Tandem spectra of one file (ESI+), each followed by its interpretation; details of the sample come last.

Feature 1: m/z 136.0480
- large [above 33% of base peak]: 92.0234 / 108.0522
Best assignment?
Ion formula C4H7N3NaO+; adduct and structure open. Another ion of the same compound would help confirm this. RT = 1653 s

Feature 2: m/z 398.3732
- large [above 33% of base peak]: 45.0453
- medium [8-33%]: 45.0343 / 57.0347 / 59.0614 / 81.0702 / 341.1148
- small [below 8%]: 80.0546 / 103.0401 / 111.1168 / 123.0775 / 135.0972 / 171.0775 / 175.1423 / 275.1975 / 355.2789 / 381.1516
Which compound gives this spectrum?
Small ions: 111.1168 C8H15+, 81.0702 C6H9+, 59.0614 C2H7N2+, 57.0347 C3H5O+, 45.0343 C2H5O+. Candidate ion formulas, none certain: C23H48N3O2+ (52% of fragment height). RT = 1622 s

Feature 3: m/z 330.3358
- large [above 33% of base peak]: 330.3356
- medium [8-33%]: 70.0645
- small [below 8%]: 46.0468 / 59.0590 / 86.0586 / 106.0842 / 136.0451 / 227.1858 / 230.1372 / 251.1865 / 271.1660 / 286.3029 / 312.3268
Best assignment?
Ion formula C20H44NO2+; adduct and structure open. RT = 1629 s

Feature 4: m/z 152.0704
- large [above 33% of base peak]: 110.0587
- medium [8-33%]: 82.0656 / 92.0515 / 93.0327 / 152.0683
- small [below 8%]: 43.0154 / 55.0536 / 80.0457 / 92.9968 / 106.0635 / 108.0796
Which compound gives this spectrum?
Ion formula C8H10NO2+; adduct and structure open. This scan alone may not settle the call. RT = 1609 s

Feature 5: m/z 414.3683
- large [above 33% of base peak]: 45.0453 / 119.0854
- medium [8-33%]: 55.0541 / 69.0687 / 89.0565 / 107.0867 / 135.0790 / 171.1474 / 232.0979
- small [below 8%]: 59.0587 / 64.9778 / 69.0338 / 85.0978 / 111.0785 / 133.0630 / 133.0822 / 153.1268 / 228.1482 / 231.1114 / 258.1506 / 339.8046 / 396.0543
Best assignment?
Small ions: 119.0854 C9H11+, 107.0867 C8H11+, 69.0687 C5H9+, 55.0541 C4H7+. Candidate ion formulas, none certain: C23H48N3O3+ (65% of fragment height). RT = 1626 s

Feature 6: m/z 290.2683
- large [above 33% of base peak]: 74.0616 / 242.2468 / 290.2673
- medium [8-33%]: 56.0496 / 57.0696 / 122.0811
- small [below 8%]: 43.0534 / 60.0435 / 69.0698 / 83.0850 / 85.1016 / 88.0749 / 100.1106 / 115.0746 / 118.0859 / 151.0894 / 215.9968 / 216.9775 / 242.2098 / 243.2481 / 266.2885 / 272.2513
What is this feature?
Tentatively N,N-bis(2-hydroxyethyl)dodecan-1-amine oxide, CCCCCCCCCCCC[N+]([O-])(CCO)CCO or a related isomer (C16H35NO3, [M+H]+). RT = 1628 s.
Possible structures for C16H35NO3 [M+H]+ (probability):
  N,N-bis(2-hydroxyethyl)dodecan-1-amine oxide, CCCCCCCCCCCC[N+]([O-])(CCO)CCO, p=30%
  not listed, p=70%
Assigned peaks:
  43.0534 C3H7+
  56.0496 C3H6N+
  57.0696 C4H9+
  60.0435 C2H6NO+
  69.0698 C5H9+
  85.1016 C6H13+
  88.0749 C4H10NO+
  115.0746 C6H11O2+
  118.0859 C5H12NO2+
  122.0811 C4H12NO3+
  242.2098 C14H28NO2+
  242.2468 C15H32NO+
  290.2673 C16H36NO3+ precursor

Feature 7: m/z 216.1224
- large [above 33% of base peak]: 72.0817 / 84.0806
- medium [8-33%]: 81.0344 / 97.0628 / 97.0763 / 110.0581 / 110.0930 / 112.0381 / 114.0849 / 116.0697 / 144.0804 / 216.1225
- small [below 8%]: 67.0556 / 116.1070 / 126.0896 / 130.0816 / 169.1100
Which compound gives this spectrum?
Tentative composition C10H18NO4+. RT = 1656 s.
Assigned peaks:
  72.0817 C4H10N+
  81.0344 C5H5O+
  84.0806 C5H10N+
  112.0381 C5H6NO2+
  116.0697 C5H10NO2+
  144.0804 C10H10N+
  216.1225 C10H18NO4+ precursor

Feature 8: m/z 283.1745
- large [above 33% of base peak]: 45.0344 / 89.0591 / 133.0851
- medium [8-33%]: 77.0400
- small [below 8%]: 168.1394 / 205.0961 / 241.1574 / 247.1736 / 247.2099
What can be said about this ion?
[M+H]+ of C12H26O7; best candidate, uncertain: Hexaethylene glycol, OCCOCCOCCOCCOCCOCCO. Likely class: Organooxygen compounds. RT = 1646 s.
Possible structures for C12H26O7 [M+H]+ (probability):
  Hexaethylene glycol, OCCOCCOCCOCCOCCOCCO, p=67%
  not listed, p=33%
Assigned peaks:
  45.0344 C2H5O+
  89.0591 C4H9O2+
  133.0851 C6H13O3+

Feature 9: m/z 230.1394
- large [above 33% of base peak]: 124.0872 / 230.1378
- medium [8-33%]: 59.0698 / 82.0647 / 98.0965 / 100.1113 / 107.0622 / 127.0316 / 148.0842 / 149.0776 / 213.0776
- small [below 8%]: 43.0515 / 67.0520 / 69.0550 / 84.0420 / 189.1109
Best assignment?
Losses from the precursor: C5H8O4 to 98.0965. Small ions: 100.1113 C6H14N+, 98.0965 C6H12N+, 82.0647 C5H8N+. RT = 1652 s

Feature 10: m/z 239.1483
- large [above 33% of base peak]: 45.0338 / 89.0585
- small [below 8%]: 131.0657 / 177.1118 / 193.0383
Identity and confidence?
[M+H]+ of C10H22O6, probably pentaethylene glycol, OCCOCCOCCOCCOCCO. This scan alone may not settle the call. RT = 1658 s.
Possible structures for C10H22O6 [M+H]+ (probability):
  pentaethylene glycol, OCCOCCOCCOCCOCCO, p=76%
  not listed, p=24%
Assigned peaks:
  45.0338 C2H5O+
  89.0585 C4H9O2+ (*CCOCCO)

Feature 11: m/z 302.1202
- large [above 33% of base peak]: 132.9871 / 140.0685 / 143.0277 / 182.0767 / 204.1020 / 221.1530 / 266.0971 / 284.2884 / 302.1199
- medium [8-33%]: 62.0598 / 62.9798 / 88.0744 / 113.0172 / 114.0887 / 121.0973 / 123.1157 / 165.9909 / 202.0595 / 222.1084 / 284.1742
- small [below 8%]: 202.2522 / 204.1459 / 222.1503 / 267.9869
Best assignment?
Ion formula C11H21NNaO7+; adduct and structure open. Another ion of the same compound would help confirm this. RT = 1630 s

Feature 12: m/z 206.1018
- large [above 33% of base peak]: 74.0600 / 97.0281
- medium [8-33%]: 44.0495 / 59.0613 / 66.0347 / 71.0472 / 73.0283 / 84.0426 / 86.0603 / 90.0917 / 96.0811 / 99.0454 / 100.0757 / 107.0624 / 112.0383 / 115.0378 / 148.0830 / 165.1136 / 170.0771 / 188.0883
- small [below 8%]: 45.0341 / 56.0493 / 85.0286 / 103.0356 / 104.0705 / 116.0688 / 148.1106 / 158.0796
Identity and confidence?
Ion C8H16NO5+, likely [M+H]+ of C8H15NO5; structure open. RT = 1646 s.
Assigned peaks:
  44.0495 C2H6N+
  45.0341 C2H5O+
  56.0493 C3H6N+
  66.0347 C4H4N+
  73.0283 C3H5O2+
  74.0600 C3H8NO+
  85.0286 C4H5O2+
  86.0603 C4H8NO+
  90.0917 C4H12NO+
  96.0811 C6H10N+
  97.0281 C5H5O2+
  100.0757 C5H10NO+
  104.0705 C4H10NO2+
  112.0383 C5H6NO2+
  115.0378 C5H7O3+

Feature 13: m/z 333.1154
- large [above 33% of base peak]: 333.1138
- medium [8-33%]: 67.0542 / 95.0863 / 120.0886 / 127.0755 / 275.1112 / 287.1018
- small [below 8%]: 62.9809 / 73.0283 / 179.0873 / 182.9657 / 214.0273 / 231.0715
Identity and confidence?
Small ions: 95.0863 C7H11+, 73.0283 C3H5O2+, 67.0542 C5H7+. RT = 1654 s

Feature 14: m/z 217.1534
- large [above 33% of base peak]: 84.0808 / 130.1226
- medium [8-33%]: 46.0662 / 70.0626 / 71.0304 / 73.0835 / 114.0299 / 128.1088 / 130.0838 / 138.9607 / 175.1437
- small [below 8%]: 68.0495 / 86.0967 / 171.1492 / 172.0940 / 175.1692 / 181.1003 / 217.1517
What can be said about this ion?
Ion C10H21N2O3+, likely [M+H]+ of C10H20N2O3; structure open. Likely class: Carboxylic acids and derivatives. RT = 1644 s.
Assigned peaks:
  46.0662 C2H8N+
  68.0495 C4H6N+
  84.0808 C5H10N+
  86.0967 C5H12N+
  130.1226 C7H16NO+
  171.1492 C9H19N2O+
  175.1437 C8H19N2O2+

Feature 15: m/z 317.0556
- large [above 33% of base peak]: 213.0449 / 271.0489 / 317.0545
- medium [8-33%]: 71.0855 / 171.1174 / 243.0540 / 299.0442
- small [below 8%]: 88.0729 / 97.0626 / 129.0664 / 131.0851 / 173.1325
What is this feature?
Losses from the precursor: H2O to 299.0442, CH2O2 to 271.0489, C2H2O3 to 243.0540. Small ions: 71.0855 C5H11+. Candidate ion formulas, none certain: C10H13N4O6S+ (82% of fragment height). RT = 1648 s

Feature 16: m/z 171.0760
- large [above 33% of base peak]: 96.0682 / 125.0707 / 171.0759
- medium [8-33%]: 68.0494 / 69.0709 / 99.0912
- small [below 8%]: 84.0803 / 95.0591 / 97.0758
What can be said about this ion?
[M+H]+ of C7H10N2O3; best candidate, uncertain: 1-methyl-5-imidazolelactic acid, Cn1cncc1CC(O)C(=O)O. RT = 1614 s.
Possible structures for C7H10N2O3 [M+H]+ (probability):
  1-methyl-5-imidazolelactic acid, Cn1cncc1CC(O)C(=O)O, p=54%
  2-hydroxy-3-(1-methylimidazol-4-yl)propanoic acid, Cn1cnc(CC(O)C(=O)O)c1, p=7%
  not listed, p=39%
Assigned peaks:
  68.0494 C4H6N+
  69.0709 C5H9+
  97.0758 C5H9N2+
  99.0912 C5H11N2+
  125.0707 C6H9N2O+
  171.0759 C7H11N2O3+ precursor

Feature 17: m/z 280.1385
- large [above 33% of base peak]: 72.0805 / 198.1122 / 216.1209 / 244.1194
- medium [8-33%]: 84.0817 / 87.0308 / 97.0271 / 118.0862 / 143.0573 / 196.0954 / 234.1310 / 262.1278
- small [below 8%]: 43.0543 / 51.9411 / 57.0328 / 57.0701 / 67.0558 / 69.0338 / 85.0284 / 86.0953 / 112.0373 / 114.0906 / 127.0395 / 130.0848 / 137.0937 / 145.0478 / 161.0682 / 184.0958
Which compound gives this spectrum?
Ion C11H22NO7+, likely [M+H]+ of C11H21NO7; structure open. RT = 1663 s.
Possible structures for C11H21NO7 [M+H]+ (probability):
  CC(C)C(NCC(=O)C(O)C(O)C(O)CO)C(=O)O, p=22%
  N-(1-Deoxy-1-fructosyl)valine, CC(C)C(NCC1(O)OC(CO)C(O)C1O)C(=O)O, p=20%
  N-(1-deoxy-fructopyranos-1-yl)-valine betaine, CC(C)C(NCC1(O)OCC(O)C(O)C1O)C(=O)O, p=19%
  CC(C)C(NC(C=O)C(O)C(O)C(O)CO)C(=O)O, p=8%
  not listed, p=31%
Assigned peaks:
  43.0543 C3H7+
  57.0328 C3H5O+
  57.0701 C4H9+
  69.0338 C4H5O+
  72.0805 C4H10N+
  84.0817 C5H10N+
  85.0284 C4H5O2+
  86.0953 C5H12N+
  114.0906 C6H12NO+
  118.0862 C5H12NO2+
  127.0395 C6H7O3+
  184.0958 C9H14NO3+
  196.0954 C10H14NO3+
  198.1122 C10H16NO3+
  244.1194 C11H18NO5+
  262.1278 C11H20NO6+

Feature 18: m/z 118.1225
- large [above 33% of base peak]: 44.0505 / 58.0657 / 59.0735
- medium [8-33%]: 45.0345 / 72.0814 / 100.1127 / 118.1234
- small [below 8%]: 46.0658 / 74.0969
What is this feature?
[M+H]+ of C6H15NO, probably N,N-Diethylethanolamine, CCN(CC)CCO. RT = 1675 s.
Possible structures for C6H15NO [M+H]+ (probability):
  N,N-Diethylethanolamine, CCN(CC)CCO, p=80%
  not listed, p=20%
Assigned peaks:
  44.0505 C2H6N+
  45.0345 C2H5O+
  58.0657 C3H8N+
  72.0814 C4H10N+
  74.0969 C4H12N+
  100.1127 C6H14N+
  118.1234 C6H16NO+ precursor

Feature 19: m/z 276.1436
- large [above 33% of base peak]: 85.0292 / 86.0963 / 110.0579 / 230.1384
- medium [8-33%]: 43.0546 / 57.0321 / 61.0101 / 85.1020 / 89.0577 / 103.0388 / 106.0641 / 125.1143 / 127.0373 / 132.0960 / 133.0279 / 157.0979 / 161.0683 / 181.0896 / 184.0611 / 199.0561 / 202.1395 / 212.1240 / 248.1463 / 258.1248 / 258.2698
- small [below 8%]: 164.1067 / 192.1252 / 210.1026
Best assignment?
Ion C12H22NO6+, likely [M+H]+ of C12H21NO6; structure open. RT = 1623 s.
Assigned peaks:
  43.0546 C3H7+
  85.0292 C4H5O2+
  85.1020 C6H13+
  86.0963 C5H12N+
  103.0388 C4H7O3+
  106.0641 C7H8N+
  133.0279 C8H5O2+
  164.1067 C10H14NO+
  230.1384 C11H20NO4+

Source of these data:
Source: Homo sapiens
MS platform: 6545 Q-TOF LC/MS
Dose: 20 uL injection
Title: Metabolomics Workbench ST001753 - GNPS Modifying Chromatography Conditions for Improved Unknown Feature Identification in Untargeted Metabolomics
